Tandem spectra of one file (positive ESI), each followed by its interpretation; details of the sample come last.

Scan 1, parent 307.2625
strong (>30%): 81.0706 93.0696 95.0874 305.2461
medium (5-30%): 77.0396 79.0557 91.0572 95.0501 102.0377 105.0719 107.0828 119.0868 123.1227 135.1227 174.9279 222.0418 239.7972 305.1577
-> Ion formula probably C20H35O2+. Some main peaks are unassigned, so the spectrum may be mixed. Retention time: 3.8 min.

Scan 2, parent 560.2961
strong (>30%): 79.0553 [C6H7+] 81.0710 [C6H9+] 98.9861 102.0557 [C4H8NO2+] 105.0693
medium (5-30%): 84.0457 [C4H6NO+] 89.0609 [C4H9O2+] 91.0556 [C7H7+] 93.0711 [C7H9+] 95.0862 [C7H11+] 117.0721 [C9H9+] 121.1008 133.1000 135.1132 161.1306 203.1778 361.2751 363.2888
-> Ion formula probably C25H48NNaO9P+. Another ion of the same compound would help confirm this. Retention time: 3.8 min.

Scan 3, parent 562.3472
strong (>30%): 86.0972 [C5H12N+] 104.1077 [C5H14NO+] 125.0004 [C2H6O4P+] 184.0737 [C5H15NO4P+]
medium (5-30%): 98.9853 [H4O4P+] 185.0791 562.3492 [C28H53NO8P+ (precursor)]
-> Likely the lipid PC 20:2 (C28H52NO8P, [M+H]+). Retention time: 3.1 min.

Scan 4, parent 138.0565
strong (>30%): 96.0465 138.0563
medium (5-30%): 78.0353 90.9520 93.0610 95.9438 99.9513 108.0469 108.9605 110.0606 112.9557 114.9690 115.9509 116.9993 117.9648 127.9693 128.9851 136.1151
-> Ion formula probably C7H8NO2+. This scan alone may not settle the call. Retention time: 7.0 min.

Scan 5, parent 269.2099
strong (>30%): 79.0552 [C6H7+] 81.0707 [C6H9+] 91.0539 [C7H7+] 93.0703 [C7H9+] 95.0862 [C7H11+] 105.0705 [C8H9+] 107.0835
medium (5-30%): 94.0764 95.0497 [C6H7O+] 99.0467 105.0450 118.9256 131.0872 [C10H11+] 135.0820 [C9H11O+] 135.1172 [C10H15+] 149.0955 149.1347 [C11H17+] 163.1152
-> Ion formula probably C16H29O3+. This scan alone may not settle the call. Retention time: 3.3 min.

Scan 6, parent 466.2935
strong (>30%): 86.0981 [C5H12N+] 104.1078 [C5H14NO+] 125.0012 [C2H6O4P+] 184.0743 [C5H15NO4P+]
medium (5-30%): 98.9847 [H4O4P+] 185.0780 466.2932 [C22H45NO7P+ (precursor)]
weak (<5%): 81.0711 [C6H9+] 245.0792 [C7H18O7P+]
-> Likely formula C22H44NO7P ([M+H]+, ion C22H45NO7P+). Retention time: 3.0 min.

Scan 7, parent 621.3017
strong (>30%): 79.0556 [C6H7+] 81.0347 [C5H5O+] 81.0704 [C6H9+] 91.0550 [C7H7+] 93.0702 [C7H9+] 95.0858 [C7H11+] 98.9856 [H4O4P+] 119.0879 [C9H11+] 361.2747 [C23H37O3+]
medium (5-30%): 105.0488 105.0680 106.0734 107.0857 [C8H11+] 117.0720 [C9H9+] 129.0570 [C6H9O3+] 133.1010 [C10H13+] 184.0727 362.2736
-> Likely the lipid LPI 20:4 (C29H49O12P, [M+H]+). Retention time: 4.1 min.

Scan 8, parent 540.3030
strong (>30%): 86.0975 [C5H12N+] 104.1073 [C5H14NO+] 124.9998 481.2293 540.3062 [C26H48NNaO7P+ (precursor)]
medium (5-30%): 79.0548 [C6H7+] 91.0558 [C7H7+] 93.0713 [C7H9+] 121.1005 146.9819 [C2H5NaO4P+] 184.0723 216.9771 335.2554 482.2335
weak (<5%): 81.0734 140.9835 164.9980
-> Likely formula C26H48NO7P ([M+Na]+, ion C26H48NNaO7P+). Class: Glycerophospholipids. Retention time: 3.3 min.

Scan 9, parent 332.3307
strong (>30%): 91.0548 [C7H7+] 332.3309 [C23H42N+ (precursor)]
medium (5-30%): 124.0862 240.2722 [C16H34N+] 284.1576
weak (<5%): 83.0591 207.1201 216.1706 241.9109
-> [M]+ of C23H42N; probably Benzyl-dimethyl-tetradecylammonium, CCCCCCCCCCCCCC[N+](C)(C)Cc1ccccc1 or a near isomer. Class: Benzene and substituted derivatives. Retention time: 5.7 min.
Candidates, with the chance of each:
  Benzyl-dimethyl-tetradecylammonium, CCCCCCCCCCCCCC[N+](C)(C)Cc1ccccc1 as [M]+, p=0.33
  Piptamine(antibiotic), CCCCCCCCCCCCCCCN(C)Cc1ccccc1 as [M+H]+, p=0.05
  N-benzylhexadecan-1-amine, CCCCCCCCCCCCCCCCNCc1ccccc1 as [M+H]+, p=0.03
  other, p=0.59

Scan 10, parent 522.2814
strong (>30%): 81.0705 [C6H9+] 86.0984 [C5H12N+] 88.0406 [C3H6NO2+] 95.0860 [C7H11+] 98.9858 [H4O4P+] 125.0008 [C2H6O4P+] 184.0739 [C5H15NO4P+] 337.2741 [C21H37O3+]
medium (5-30%): 91.0563 [C7H7+] 93.0707 [C7H9+] 104.1084 [C5H14NO+] 109.1027 [C8H13+] 116.9950 173.0219 [C3H10O6P+] 263.2371 [C18H31O+] 338.2791 339.2899 [C21H39O3+] 350.2712 [C21H36NO3+]
-> A weak lead: LPS 18:2, C24H44NO9P, [M+H]+. Retention time: 3.9 min.

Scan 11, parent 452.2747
strong (>30%): 83.0866 [C6H11+] 95.0861 [C7H11+] 98.9855 [H4O4P+] 280.2639 [C18H34NO+] 311.2562
medium (5-30%): 79.0556 [C6H7+] 81.0711 [C6H9+] 93.0723 [C7H9+] 104.1081 [C5H14NO+] 107.0867 [C8H11+] 109.1034 [C8H13+] 121.1021 [C9H13+] 125.1008 135.1189 [C10H15+] 184.0752 237.2218 [C16H29O+] 281.2709 312.2611
-> Ion formula probably C21H43NO7P+. Retention time: 3.3 min.

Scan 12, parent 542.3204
strong (>30%): 86.0978 [C5H12N+] 125.0006 [C2H6O4P+] 184.0742 [C5H15NO4P+]
medium (5-30%): 81.0718 [C6H9+] 104.1087 [C5H14NO+] 146.9828 185.0771 337.2740 [C21H37O3+] 483.2491 [C25H40O7P+] 542.3204
weak (<5%): 98.9867
-> The ion is C28H49NO7P+. Retention time: 3.3 min.

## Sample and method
Organism or sample type: Mus musculus
Acquired on: maXis
Study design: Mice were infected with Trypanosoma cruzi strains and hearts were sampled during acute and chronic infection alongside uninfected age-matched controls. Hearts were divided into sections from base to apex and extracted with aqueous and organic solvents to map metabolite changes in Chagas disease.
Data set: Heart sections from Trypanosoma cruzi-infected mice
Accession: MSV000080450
